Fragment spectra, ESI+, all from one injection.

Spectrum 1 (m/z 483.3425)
Tall [>25%] at m/z 337.2529 [C24H33O+] / 412.2846 [C26H38NO3+ (loss of H9NO3)] / 413.2879.
Medium [5-25%] at m/z 76.0403 [C2H6NO2+] / 121.0654 [C8H9O+] / 158.0816 [C7H12NO3+] / 227.1432 [C16H19O+] / 319.2425 [C24H31+] / 329.0993 / 338.2565 / 430.2952 [C26H40NO4+ (loss of 2 H2O + NH3)].
Short [<5%] at m/z 209.1334 [C16H17+] / 320.2466 / 414.2904 / 431.3002.
Result: [M+NH4]+ of C26H43NO6; best candidate, uncertain: glycocholic acid, CC(CCC(=O)NCC(=O)O)C1CCC2C3C(O)CC4CC(O)CCC4(C)C3CC(O)C12C. Class: Steroids and steroid derivatives. (p = 0.67). RT = 7.6 min.
Possible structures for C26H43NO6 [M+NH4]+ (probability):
glycocholic acid, CC(CCC(=O)NCC(=O)O)C1CCC2C3C(O)CC4CC(O)CCC4(C)C3CC(O)C12C: 67%
CC(CCC(=O)NCC(=O)O)C1CCC2C3(O)CCC4CC(O)CCC4(C)C3CC(O)C12C: 4%
glycohyocholic acid, CC(CCC(=O)NCC(=O)O)C1CCC2C3C(O)C(O)C4CC(O)CCC4(C)C3CCC12C: 3%
other: 26%

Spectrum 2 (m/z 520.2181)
Tall [>25%] at m/z 90.0923 [C4H12NO+] / 101.0605 [C5H9O2+] / 135.0808 [C9H11O+] / 151.0393 [C8H7O3+] / 172.0606 [C7H10NO4+] / 173.0963 [C12H13O+] / 185.1330 [C14H17+] / 196.0610 [C9H10NO4+] / 214.0713 [C9H12NO5+] / 334.1440 / 336.1595 [C21H22NO3+].
Medium [5-25%] at m/z 73.0659 [C4H9O+] / 88.0766 [C4H10NO+] / 89.0606 [C4H9O2+] / 105.0704 [C8H9+] / 115.0758 [C6H11O2+] / 126.0553 [C6H8NO2+] / 152.0437 / 154.0501 [C7H8NO3+] / 159.1169 [C12H15+] / 170.0449 [C7H8NO4+] / 174.1000 / 211.1118 [C15H15O+] / 213.1277 [C15H17O+] / 239.1068 [C16H15O2+] / 245.1534 [C16H21O2+] / 265.1815 [C16H25O3+] / 271.1331 [C17H19O3+] / 302.0886 [C12H16NO8+] / 306.1497 [C20H20NO2+] / 337.2528 / 346.1441 / 352.1542 [C21H22NO4+] / 354.1711 [C21H24NO4+] / 364.1541 [C19H24O7+•] / 502.2233.
Result: C26H34NO10+; most likely C26H33NO10 as [M+H]+. No structure assigned. (p = 0.75). RT = 7.7 min

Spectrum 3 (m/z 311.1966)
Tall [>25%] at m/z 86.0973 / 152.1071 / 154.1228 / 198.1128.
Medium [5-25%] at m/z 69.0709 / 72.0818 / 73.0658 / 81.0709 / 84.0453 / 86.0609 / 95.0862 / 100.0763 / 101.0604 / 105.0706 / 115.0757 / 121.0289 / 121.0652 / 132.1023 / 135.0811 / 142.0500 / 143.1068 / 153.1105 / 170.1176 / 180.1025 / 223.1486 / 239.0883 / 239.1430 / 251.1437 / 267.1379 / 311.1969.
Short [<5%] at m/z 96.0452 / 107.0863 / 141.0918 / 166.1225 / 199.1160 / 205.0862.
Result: Fragments with one fitting formula: 142.0500 C6H8NO3+, 135.0811 C9H11O+, 132.1023 C6H14NO2+, 121.0652 C8H9O+, 115.0757 C6H11O2+, 105.0706 C8H9+, 101.0604 C5H9O2+, 100.0763 C5H10NO+, 95.0862 C7H11+, 86.0973 C5H12N+, 86.0609 C4H8NO+, 84.0453 C4H6NO+, 81.0709 C6H9+, 73.0658 C4H9O+, 72.0818 C4H10N+, 69.0709 C5H9+. Commonly read as 86.0973 (leucine or isoleucine immonium), though other structures fit. Ranked ion formulas (unconfirmed): C16H27N2O4+, score 0.49. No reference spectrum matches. RT = 7.7 min

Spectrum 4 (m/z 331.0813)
Tall [>25%] at m/z 165.0912 / 265.0344 [C12H9O7+ (loss of C5H6)].
Medium [5-25%] at m/z 69.0345 [C4H5O+] / 83.0500 [C5H7O+] / 109.1017 / 137.0964 / 151.0392 [C8H7O3+] / 247.0239 [C12H7O6+ (loss of C5H8O)] / 255.1382 / 266.0377 / 269.1171 / 283.1335 / 289.0347 [C14H9O7+ (loss of C3H6)] / 313.0344 / 331.0816 [C17H15O7+ (precursor)].
Short [<5%] at m/z 95.0863 / 105.0707 [C8H9+] / 241.1223 / 287.0557 [C15H11O6+ (loss of C2H4O)].
Result: Best ion formula, uncertain: C17H15O7+. This scan alone may not settle the call. (p = 0.74). RT = 7.6 min

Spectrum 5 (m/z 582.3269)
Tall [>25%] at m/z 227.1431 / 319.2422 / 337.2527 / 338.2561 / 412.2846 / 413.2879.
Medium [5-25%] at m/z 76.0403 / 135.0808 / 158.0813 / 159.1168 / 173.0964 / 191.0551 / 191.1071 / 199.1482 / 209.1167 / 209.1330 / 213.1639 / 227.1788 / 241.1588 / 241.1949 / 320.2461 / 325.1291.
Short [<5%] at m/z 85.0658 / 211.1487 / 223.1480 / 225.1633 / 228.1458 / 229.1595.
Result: Fragments with one fitting formula: 159.1168 C12H15+, 135.0808 C9H11O+, 76.0403 C2H6NO2+. No confident formula. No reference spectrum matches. RT = 7.6 min

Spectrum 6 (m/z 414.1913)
Tall [>25%] at m/z 170.0449 [C7H8NO4+] / 183.1172 [C14H15+] / 185.1329 [C14H17+] / 188.0557 [C7H10NO5+] / 211.1121 [C15H15O+] / 213.1277 [C15H17O+] / 239.1067 [C16H15O2+] / 263.1064 [C18H15O2+] / 265.1226 [C18H17O2+] / 318.1498 [C21H20NO2+ (loss of C2H8O4)] / 336.1596 [C21H22NO3+ (loss of C2H6O3)] / 337.1664 [C18H25O6+ (loss of C5H3N)] / 346.1440 [C22H20NO3+ (loss of CH8O3)] / 354.1700 [C21H24NO4+ (loss of C2H4O2)] / 364.1538 [C22H22NO4+ (loss of CH6O2)] / 382.1652 [C22H24NO5+ (loss of CH4O)].
Medium [5-25%] at m/z 144.0660 [C6H10NO3+] / 212.1172 / 237.1278 [C17H17O+] / 240.1107 / 241.1223 [C16H17O2+] / 253.1227 [C17H17O2+] / 271.1339 [C17H19O3+] / 281.1162 / 293.1176 [C19H17O3+] / 293.1542 [C20H21O2+] / 298.1469 / 306.1502 [C20H20NO2+] / 307.1305 / 308.1658 [C20H22NO2+] / 319.1277 / 325.1431 [C20H21O4+ (loss of C3H7NO2)] / 326.1763 [C20H24NO3+ (loss of C3H4O3)] / 334.1442 [C21H20NO3+ (loss of C2H8O3)] / 355.1740 / 365.1602.
Result: C23H28NO6+; most likely C23H27NO6 as [M+H]+. No structure assigned. (p = 0.89). RT = 7.7 min

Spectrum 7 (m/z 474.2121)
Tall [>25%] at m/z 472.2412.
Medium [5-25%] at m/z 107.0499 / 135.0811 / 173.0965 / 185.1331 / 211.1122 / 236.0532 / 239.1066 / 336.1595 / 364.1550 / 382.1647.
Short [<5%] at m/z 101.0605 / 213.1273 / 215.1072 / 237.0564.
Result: The ion is C25H32NO8+. This scan alone may not settle the call. Much of the strong signal is not assigned to this ion. RT = 7.5 min

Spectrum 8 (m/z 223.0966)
Tall [>25%] at m/z 135.0809 [C9H11O+ (loss of C3H4O3)] / 163.0755 [C10H11O2+ (loss of C2H4O2)] / 223.0963 [C12H15O4+ (precursor)].
Medium [5-25%] at m/z 83.0501 [C5H7O+] / 93.0707 [C7H9+] / 95.0863 [C7H11+] / 107.0861 [C8H11+] / 109.0289 [C6H5O2+] / 109.1018 [C8H13+] / 119.0860 [C9H11+] / 121.0289 [C7H5O2+] / 121.0653 [C8H9O+] / 135.1172 [C10H15+ (loss of C2O4)] / 136.0844 / 139.0756 [C8H11O2+ (loss of C4H4O2)] / 155.9748 / 156.9833 / 164.0804 / 177.9567 / 181.0863 [C10H13O3+ (loss of C2H2O)] / 191.0707 [C11H11O3+ (loss of CH4O)] / 200.9727 / 203.1799 / 208.0370 / 221.1897.
Short [<5%] at m/z 79.0550 [C6H7+] / 87.0451 [C4H7O2+] / 101.0604 [C5H9O2+] / 117.0703 [C9H9+] / 123.1173 [C9H15+ (loss of C3O4)] / 133.1017 [C10H13+ (loss of C2H2O4)] / 141.9590 / 159.9691 / 161.1328.
Result: C12H15O4+; most likely C12H14O4 as [M+H]+. No structure assigned. (p = 0.86). RT = 7.6 min

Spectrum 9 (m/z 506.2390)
Tall [>25%] at m/z 151.0394 [C8H7O3+] / 152.0340 [C7H6NO3+] / 159.1171 [C12H15+] / 185.1330 [C14H17+] / 196.0608 [C9H10NO4+] / 198.0767 [C9H12NO4+] / 211.1120 [C15H15O+] / 213.1276 [C15H17O+] / 239.1071 [C16H15O2+] / 245.1535 [C16H21O2+] / 253.0697 / 271.1320 / 306.1488 / 318.1494 / 319.2426 [C24H31+] / 334.1431 [C18H22O6+•] / 336.1600 / 337.2527 [C24H33O+] / 346.1437 [C19H22O6+•] / 364.1548 / 412.2845.
Medium [5-25%] at m/z 76.0404 [C2H6NO2+] / 117.0549 [C5H9O3+] / 135.0810 [C9H11O+] / 154.0503 [C7H8NO3+] / 158.0814 [C7H12NO3+] / 170.0451 [C7H8NO4+] / 209.1157 / 213.1636 [C16H21+] / 227.1432 [C16H19O+] / 241.1234 [C16H17O2+] / 243.1383 [C16H19O2+] / 288.1079 [C12H18NO7+] / 328.1335 / 378.1703 [C23H24NO4+] / 504.2633.
Result: C26H36NO9+; most likely C26H35NO9 as [M+H]+. No structure assigned. (p = 0.76). RT = 7.7 min

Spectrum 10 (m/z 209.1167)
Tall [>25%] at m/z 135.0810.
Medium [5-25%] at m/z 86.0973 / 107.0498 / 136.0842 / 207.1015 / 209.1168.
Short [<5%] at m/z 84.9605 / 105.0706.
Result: Fragments with one fitting formula: 135.0810 C9H11O+, 107.0498 C7H7O+, 86.0973 C5H12N+. No confident formula. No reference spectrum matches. RT = 7.6 min

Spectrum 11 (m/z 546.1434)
Tall [>25%] at m/z 148.0429 [C5H10NO2S+] / 151.0392 [C8H7O3+] / 203.0706 [C12H11O3+] / 231.0652 [C13H11O4+] / 277.0709 [C14H13O6+].
Medium [5-25%] at m/z 76.0224 [C2H6NS+] / 102.0380 [C4H8NS+] / 117.0551 [C5H9O3+] / 118.0326 [C4H8NOS+] / 130.0506 [C5H8NO3+] / 135.0808 [C9H11O+] / 146.0273 [C5H8NO2S+] / 161.1076 / 162.0220 [C5H8NO3S+] / 173.0959 [C12H13O+] / 175.0364 / 175.0749 [C11H11O2+] / 190.0538 [C7H12NO3S+] / 204.0742 / 233.0810 [C13H13O4+] / 334.0730 [C19H12NO5+] / 336.1598 [C21H22NO3+] / 380.0786 [C20H14NO7+] / 544.2559.
Short [<5%] at m/z 101.0603 [C5H9O2+] / 115.0757 [C6H11O2+] / 152.0422 / 185.1328 [C14H17+] / 209.1176 [C12H17O3+] / 211.1122 [C15H15O+] / 213.1271 [C15H17O+] / 232.0686 / 259.0606 [C14H11O5+] / 278.0741 / 352.0849 [C16H18NO6S+] / 516.2541.
Result: Best ion formula, uncertain: C26H28NO10S+. (p = 0.61). RT = 7.7 min

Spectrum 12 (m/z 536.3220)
Tall [>25%] at m/z 227.1434 [C16H19O+] / 319.2423 / 337.2528 [C24H33O+] / 412.2849 [C26H38NO3+] / 484.3057.
Medium [5-25%] at m/z 73.0658 [C4H9O+] / 76.0403 [C2H6NO2+] / 85.0655 [C5H9O+] / 101.0605 [C5H9O2+] / 105.0704 [C8H9+] / 107.0497 [C7H7O+] / 107.0865 [C8H11+] / 115.0756 [C6H11O2+] / 117.0551 [C5H9O3+] / 135.0809 [C9H11O+] / 147.1167 [C11H15+] / 148.0606 [C5H10NO4+] / 151.0393 [C8H7O3+] / 158.0812 [C7H12NO3+] / 159.1167 [C12H15+] / 165.0544 [C9H9O3+] / 173.0963 [C12H13O+] / 185.1330 [C14H17+] / 199.1488 [C15H19+] / 209.1167 / 209.1330 [C16H17+] / 211.1481 [C16H19+] / 213.1641 [C16H21+] / 225.1637 [C17H21+] / 227.1785 / 241.1587 [C17H21O+] / 241.1958 [C18H25+] / 320.2462 / 338.2560 / 405.0946 / 413.2870.
Result: Best ion formula, uncertain: C29H46NO8+. (p = 0.51). RT = 7.6 min

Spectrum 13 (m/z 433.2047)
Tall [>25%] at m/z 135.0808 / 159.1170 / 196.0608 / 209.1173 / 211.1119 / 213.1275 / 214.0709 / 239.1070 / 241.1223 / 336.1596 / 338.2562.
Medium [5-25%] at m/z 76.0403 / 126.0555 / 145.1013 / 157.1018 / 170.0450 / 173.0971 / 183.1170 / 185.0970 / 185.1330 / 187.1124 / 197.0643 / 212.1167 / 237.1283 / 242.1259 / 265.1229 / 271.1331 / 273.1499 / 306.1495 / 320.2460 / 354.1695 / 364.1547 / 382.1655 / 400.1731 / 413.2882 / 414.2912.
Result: Fragments with one fitting formula: 159.1170 C12H15+, 157.1018 C12H13+, 145.1013 C11H13+, 135.0808 C9H11O+, 126.0555 C6H8NO2+, 76.0403 C2H6NO2+. No confident formula. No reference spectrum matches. RT = 7.6 min

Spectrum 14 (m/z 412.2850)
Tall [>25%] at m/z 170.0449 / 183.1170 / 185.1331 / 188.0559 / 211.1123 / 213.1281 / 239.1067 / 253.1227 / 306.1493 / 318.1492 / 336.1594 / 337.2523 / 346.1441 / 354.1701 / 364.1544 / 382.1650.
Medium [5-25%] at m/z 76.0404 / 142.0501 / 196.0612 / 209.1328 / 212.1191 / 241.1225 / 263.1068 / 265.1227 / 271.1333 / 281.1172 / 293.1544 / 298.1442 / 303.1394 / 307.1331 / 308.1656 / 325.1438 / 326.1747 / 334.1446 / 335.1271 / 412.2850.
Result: Fragments with one fitting formula: 142.0501 C6H8NO3+. No confident formula. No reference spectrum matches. RT = 7.6 min

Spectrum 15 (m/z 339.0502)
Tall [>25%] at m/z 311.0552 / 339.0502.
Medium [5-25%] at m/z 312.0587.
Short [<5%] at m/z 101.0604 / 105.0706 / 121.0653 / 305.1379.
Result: Fragments with one fitting formula: 121.0653 C8H9O+, 105.0706 C8H9+, 101.0604 C5H9O2+. Ranked ion formulas (unconfirmed): C18H11O7+, score 0.74. If right, neutral C18H10O7, [M+H]+. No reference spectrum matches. RT = 7.6 min

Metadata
Sample origin: Fusarium fujikuroi
MS platform: Q Exactive
Sample metadata: material: culture extract; treatment: unconditioned medium control; medium: low-nitrogen ICI medium (6 mM NH4NO3)
Project: Fusarium
Tags: Co-Culture 10% ICI 100% ICI
Accession: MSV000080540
